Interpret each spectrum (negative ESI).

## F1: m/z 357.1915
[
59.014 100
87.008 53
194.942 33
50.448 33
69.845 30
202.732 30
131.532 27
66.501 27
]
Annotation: Ion formula C18H29O7-; adduct and structure open. Much of the strong signal is not assigned to this ion. The spectrum may be mixed. It comes off at 14.2 min. Energy setting: 30.

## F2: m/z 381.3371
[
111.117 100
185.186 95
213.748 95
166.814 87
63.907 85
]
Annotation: Tentative composition C24H45O3-. This scan alone may not settle the call. The spectrum may be mixed. It comes off at 14.2 min. Energy setting: 30.

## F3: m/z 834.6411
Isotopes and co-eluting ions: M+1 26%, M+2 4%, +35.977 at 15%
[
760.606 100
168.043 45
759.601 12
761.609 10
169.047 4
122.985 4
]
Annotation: Tentative composition C45H90N2O9P-. What was isolated is the M+1 isotope of that ion. It comes off at 14.2 min. Energy setting: 30.

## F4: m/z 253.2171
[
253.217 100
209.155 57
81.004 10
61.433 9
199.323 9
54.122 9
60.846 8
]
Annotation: Likely formula C16H30O2 ([M-H]-, ion C16H29O2-). This scan alone may not settle the call. (p = 0.75) The spectrum may be mixed. It comes off at 14.2 min. Energy setting: 30.
Assigned peaks: 209.155 = C13H21O2-; 253.217 = precursor

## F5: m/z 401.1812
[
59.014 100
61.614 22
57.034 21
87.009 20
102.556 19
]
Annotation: Ion formula C19H29O9-; adduct and structure open. (p = 0.99) The spectrum may be mixed. It comes off at 14.2 min. Energy setting: 30.
Assigned peaks: 57.034 = C3H5O-; 59.014 = C2H3O2-; 87.009 = C3H3O3-

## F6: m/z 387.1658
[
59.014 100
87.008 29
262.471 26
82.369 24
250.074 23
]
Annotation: Tentative composition C18H27O9-. (p = 0.88) The spectrum may be mixed. It comes off at 14.2 min. Energy setting: 30.
Assigned peaks: 59.014 = C2H3O2-; 87.008 = C3H3O3-

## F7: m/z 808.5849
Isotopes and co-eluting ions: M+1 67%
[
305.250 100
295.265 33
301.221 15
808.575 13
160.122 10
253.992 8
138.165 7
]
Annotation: Tentative composition C46H83NO8P-. (p = 0.69). It comes off at 14.2 min. Energy setting: 30.
Structure candidates for C46H84NO8P [M-H]-, most likely first: CCC=CCC=CCC=CCCCCCCCCCC(=O)OC(COC=CCCCCCCCCCCC(C)C)COP(=O)(O)OCCNC(=O)CCCCC: 0.16; CCC=CCC=CCC=CCCCCCCCCCC(=O)OC(COC=CCCCCCCCCC(C)C)COP(=O)(O)OCCNC(=O)CCCCCCC: 0.09; CCCCCC=CCC=CCC=CCCCCCCC(=O)OC(COC=CCCCCCCCCC(C)C)COP(=O)(O)OCCNC(=O)CCCCCCC: 0.05; CCCCCC=CCC=CCC=CCCCCCCC(=O)OC(COC=CCCCCCCCCCCC(C)C)COP(=O)(O)OCCNC(=O)CCCCC: 0.03; other: 0.67
Assigned peaks: 295.265 = C19H35O2-

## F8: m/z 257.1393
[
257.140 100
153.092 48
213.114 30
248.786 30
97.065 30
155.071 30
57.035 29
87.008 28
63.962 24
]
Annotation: Tentative composition C13H21O5-. (p = 0.79) The spectrum may be mixed. It comes off at 14.2 min. Energy setting: 30.
Structure candidates for C13H22O5 [M-H]-, most likely first: 3-oxo-4,4-di(propan-2-yloxy)hept-6-enoic acid, C=CCC(OC(C)C)(OC(C)C)C(=O)CC(=O)O: 0.08; 3,7-dihydroxy-4,8-dimethyl-5-oxoundec-10-enoic acid, C=CCC(C)C(O)CC(=O)C(C)C(O)CC(=O)O: 0.05; other: 0.87
Assigned peaks: 57.035 = C3H5O-; 87.008 = C3H3O3-; 97.065 = C6H9O-; 153.092 = C9H13O2-; 155.071 = C8H11O3-; 257.140 = precursor

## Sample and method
Acquired on: Thermo Orbitrap ID-X Tribrid
Preparation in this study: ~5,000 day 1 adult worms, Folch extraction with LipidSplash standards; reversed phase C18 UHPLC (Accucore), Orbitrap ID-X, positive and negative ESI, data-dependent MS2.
Sample metadata: method: negative mode lipidomics, C18; run type: pooled QC; material: Worms; chromatography: Reversed phase; Thermo Accucore Vanquish C18+ UHPLC (100 x 2.1mm, 1.5um)
Study: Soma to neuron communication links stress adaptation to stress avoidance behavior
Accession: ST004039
